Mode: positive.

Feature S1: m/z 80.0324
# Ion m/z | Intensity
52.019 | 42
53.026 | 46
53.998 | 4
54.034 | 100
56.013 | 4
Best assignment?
The ion is C4H3N2+. The selected precursor is its M+1 isotope peak. The spectrum may be mixed. Retention time: 1041 s. CE 40.

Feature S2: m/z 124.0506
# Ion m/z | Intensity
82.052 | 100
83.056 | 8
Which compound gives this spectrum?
Tentative composition C5H6N3O+. Confidence 0.52. The spectrum may be mixed. Retention time: 1041 s. CE 40.

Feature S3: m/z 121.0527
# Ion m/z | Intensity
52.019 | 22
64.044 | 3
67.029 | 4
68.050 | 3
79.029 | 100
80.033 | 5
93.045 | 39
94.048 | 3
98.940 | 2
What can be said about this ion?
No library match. Formula: undetermined. The spectrum may be mixed. Retention time: 1039 s. CE 40.

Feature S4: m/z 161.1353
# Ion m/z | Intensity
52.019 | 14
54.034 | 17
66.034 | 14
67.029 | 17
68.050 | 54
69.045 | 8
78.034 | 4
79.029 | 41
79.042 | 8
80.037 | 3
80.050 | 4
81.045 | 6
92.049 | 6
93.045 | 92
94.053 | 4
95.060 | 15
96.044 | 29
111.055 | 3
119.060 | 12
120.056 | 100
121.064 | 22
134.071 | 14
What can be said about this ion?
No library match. Formula: undetermined. The spectrum may be mixed. Retention time: 1042 s. CE 40.

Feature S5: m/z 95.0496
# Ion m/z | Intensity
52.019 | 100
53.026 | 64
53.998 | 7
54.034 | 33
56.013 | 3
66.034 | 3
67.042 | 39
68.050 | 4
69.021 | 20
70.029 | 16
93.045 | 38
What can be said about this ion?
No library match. Formula: undetermined. The spectrum may be mixed. Retention time: 1042 s. CE 40.

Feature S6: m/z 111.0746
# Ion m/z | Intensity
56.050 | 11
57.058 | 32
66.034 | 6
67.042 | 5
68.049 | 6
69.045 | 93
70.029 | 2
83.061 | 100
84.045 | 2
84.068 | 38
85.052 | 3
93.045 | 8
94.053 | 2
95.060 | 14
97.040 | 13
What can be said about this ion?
Ion C5H8N3+, likely [M+H]+ of C5H7N3; structure open. The selected precursor is its M+1 isotope peak. Confidence 0.86. The spectrum may be mixed. Retention time: 1039 s. CE 40.

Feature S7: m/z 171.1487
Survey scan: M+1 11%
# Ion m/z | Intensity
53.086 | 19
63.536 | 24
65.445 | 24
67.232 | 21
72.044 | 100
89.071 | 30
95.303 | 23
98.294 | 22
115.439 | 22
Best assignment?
Fragment formulas: 89.071 C3H9N2O+, 72.044 C3H6NO+. Ion C9H19N2O+, likely [M+H]+ of C9H18N2O; structure open. Some main peaks are unassigned, so the spectrum may be mixed. Retention time: 1040 s. CE 40.

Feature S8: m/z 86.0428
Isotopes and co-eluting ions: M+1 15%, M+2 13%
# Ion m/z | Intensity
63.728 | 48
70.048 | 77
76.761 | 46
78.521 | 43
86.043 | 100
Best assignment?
The ion is C3H5N2O+. The selected precursor is its M+1 isotope peak. Retention time: 1038 s. CE 40.

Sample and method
Source: Canis lupus familiaris
Instrument: Thermo Q Exactive Orbitrap
Material: serum
Run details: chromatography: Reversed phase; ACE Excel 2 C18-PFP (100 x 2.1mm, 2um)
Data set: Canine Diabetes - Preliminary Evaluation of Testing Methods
